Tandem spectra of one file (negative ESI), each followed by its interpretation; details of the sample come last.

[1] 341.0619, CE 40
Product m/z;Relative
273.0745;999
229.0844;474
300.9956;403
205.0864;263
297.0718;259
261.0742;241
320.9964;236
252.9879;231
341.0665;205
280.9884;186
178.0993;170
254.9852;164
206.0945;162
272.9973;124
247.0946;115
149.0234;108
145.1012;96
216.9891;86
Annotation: No confident match or formula. The spectrum may be mixed. RT 6.4 min.

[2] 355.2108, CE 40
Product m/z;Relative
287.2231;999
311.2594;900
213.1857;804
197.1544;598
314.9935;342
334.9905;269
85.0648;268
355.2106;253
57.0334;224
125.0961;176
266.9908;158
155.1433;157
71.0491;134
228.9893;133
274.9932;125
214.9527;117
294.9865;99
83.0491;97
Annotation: Unknown. The spectrum may be mixed. RT 6.4 min.

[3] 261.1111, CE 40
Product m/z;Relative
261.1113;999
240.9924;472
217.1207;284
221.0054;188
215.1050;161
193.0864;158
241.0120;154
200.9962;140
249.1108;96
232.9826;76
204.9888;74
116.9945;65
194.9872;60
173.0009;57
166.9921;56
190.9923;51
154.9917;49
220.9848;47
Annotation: Mass differences fit CO2 to 217.1207, CH2O2 to 215.1050. The spectrum may be mixed. RT 6.4 min.

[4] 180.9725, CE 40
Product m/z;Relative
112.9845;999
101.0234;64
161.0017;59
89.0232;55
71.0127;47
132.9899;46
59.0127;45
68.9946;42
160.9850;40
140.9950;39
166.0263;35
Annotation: Unknown. RT 6.4 min.

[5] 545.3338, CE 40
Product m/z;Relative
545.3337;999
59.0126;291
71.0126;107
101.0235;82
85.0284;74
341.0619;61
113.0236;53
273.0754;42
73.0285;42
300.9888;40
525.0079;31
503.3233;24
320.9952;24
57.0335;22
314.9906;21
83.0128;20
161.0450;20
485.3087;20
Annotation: Candidate ion formulas, none certain: C29H45N4O6-, score 0.11. The spectrum may be mixed. RT 6.4 min.

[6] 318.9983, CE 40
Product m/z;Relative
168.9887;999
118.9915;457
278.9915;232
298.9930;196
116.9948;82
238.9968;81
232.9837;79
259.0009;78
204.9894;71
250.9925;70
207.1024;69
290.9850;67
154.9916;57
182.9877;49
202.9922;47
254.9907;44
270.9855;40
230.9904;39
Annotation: Candidate ion formulas, none certain: C11H12ClN2O3S2-, score 0.37. The spectrum may be mixed. RT 6.4 min.

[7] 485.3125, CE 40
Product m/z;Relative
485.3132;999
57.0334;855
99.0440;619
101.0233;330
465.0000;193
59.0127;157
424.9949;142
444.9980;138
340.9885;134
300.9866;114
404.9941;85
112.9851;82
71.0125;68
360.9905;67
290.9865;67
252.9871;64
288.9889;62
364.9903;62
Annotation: Not annotated. The spectrum may be mixed. RT 6.4 min.

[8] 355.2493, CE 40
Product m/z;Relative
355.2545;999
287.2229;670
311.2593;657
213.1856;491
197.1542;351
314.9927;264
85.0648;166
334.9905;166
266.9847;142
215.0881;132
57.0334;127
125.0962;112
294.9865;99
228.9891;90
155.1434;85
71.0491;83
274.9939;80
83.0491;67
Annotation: Unassigned. RT 6.4 min.

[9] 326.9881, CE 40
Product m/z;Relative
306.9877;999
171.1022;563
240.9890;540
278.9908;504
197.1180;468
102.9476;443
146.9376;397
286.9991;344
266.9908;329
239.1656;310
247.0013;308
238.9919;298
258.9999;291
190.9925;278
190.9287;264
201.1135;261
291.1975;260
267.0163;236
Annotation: No confident match or formula. The spectrum may be mixed. RT 6.4 min.

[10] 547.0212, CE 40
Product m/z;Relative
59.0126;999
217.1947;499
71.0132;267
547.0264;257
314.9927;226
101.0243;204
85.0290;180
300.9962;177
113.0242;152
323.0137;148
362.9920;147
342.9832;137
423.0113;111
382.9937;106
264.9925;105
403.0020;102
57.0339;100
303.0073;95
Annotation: No annotation. The spectrum may be mixed. RT 6.4 min.

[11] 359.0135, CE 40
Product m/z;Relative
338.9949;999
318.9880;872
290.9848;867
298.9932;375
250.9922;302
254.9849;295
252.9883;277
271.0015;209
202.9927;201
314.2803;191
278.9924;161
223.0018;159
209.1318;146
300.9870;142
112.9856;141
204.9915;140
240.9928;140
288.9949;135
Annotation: No confident match or formula. The spectrum may be mixed. RT 6.5 min.

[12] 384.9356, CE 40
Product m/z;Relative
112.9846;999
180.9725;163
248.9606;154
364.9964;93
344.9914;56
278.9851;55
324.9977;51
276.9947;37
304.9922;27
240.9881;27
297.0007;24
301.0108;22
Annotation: Probably not a sample metabolite as such: salt cluster ion, C6O6F9Na2-. RT 6.5 min.

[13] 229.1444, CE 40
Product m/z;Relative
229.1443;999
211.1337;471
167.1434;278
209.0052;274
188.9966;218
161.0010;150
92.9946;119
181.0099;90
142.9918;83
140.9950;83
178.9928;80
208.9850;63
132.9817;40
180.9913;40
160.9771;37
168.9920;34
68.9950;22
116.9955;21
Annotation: A weak lead: FA 12:1;O2, C12H22O4, [M-H]-. The spectrum may be mixed. RT 6.5 min.

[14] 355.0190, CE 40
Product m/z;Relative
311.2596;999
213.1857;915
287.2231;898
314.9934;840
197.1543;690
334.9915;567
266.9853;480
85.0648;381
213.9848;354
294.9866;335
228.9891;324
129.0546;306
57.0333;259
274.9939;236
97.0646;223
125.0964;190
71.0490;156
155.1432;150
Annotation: No annotation. The spectrum may be mixed. RT 6.5 min.

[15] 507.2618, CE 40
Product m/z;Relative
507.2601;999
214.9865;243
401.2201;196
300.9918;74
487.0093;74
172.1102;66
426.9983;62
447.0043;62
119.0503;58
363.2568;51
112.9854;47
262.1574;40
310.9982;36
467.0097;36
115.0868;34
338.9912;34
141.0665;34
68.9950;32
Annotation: Ion formula probably C28H35N4O5-. The spectrum may be mixed. RT 6.5 min.

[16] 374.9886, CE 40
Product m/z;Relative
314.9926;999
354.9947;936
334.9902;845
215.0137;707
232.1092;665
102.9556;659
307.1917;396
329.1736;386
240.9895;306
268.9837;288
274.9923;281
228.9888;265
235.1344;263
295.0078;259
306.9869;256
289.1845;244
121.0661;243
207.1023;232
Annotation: Unassigned. The spectrum may be mixed. RT 6.5 min.

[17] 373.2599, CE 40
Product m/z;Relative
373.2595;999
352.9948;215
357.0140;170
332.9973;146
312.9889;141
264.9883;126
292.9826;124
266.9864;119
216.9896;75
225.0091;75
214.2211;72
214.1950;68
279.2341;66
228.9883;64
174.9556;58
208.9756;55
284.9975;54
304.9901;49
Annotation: Ion formula probably C20H37O6-. Another ion of the same compound would help confirm this. The spectrum may be mixed. RT 6.5 min.

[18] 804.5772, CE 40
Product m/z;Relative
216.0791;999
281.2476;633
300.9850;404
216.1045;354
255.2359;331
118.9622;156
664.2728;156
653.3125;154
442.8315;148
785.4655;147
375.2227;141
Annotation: [M+HCOO]- of PC 34:1, C42H82NO8P. RT 6.5 min.

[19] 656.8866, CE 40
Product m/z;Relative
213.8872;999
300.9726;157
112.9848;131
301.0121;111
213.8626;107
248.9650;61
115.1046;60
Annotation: Likely inorganic or metal-containing ion. RT 6.5 min.

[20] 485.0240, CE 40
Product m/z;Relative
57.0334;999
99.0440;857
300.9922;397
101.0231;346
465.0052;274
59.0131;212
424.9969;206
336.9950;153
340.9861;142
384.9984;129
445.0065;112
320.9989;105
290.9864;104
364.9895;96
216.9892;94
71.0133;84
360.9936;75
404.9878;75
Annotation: No annotation. The spectrum may be mixed. RT 6.5 min.

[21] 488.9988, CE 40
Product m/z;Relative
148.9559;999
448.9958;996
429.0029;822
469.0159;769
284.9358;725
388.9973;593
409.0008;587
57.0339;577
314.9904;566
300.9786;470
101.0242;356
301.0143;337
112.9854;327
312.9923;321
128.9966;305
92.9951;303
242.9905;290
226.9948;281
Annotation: No confident match or formula. The spectrum may be mixed. RT 6.5 min.

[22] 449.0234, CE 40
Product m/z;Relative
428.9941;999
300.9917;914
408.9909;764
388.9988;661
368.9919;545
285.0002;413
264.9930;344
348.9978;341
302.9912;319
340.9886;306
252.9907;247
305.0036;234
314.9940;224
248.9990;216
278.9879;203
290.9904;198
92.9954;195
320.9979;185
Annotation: Candidate ion formulas, none certain: C17H13N4O7S2-, score 0.21. Mass differences fit C2H4O2 to 388.9988. The spectrum may be mixed. RT 6.5 min.

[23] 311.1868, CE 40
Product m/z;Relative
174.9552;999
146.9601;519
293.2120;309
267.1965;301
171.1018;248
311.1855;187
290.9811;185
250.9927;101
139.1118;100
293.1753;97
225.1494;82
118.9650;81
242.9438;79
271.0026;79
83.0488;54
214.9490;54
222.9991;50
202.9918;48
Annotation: Mass differences fit CO2 to 267.1965. The spectrum may be mixed. RT 6.5 min.

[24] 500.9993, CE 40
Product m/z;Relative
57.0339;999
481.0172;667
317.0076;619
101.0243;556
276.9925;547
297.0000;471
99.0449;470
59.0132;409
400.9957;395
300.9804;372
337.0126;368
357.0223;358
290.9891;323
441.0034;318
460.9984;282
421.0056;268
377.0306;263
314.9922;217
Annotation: No confident match or formula. The spectrum may be mixed. RT 6.5 min.

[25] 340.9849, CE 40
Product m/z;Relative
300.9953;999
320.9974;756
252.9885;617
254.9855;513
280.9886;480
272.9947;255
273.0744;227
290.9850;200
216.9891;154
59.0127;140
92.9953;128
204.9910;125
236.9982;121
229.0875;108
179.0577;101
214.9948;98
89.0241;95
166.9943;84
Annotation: No confident match or formula. The spectrum may be mixed. RT 6.5 min.

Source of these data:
Species: Triticum aestivum
Mass spectrometer: Thermo Q Exactive HF-X Orbitrap
Preparation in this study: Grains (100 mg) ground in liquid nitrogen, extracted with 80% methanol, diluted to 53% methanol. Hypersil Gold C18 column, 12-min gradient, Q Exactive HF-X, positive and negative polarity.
Strain: Zhengmai 7698
Extract: 80% methanol
Material: grain
Method: negative polarity, C18
Sample: chromatography: Reversed phase; Thermo Hypersil GOLD C18 (100 x 2.1mm, 1.9um)
Data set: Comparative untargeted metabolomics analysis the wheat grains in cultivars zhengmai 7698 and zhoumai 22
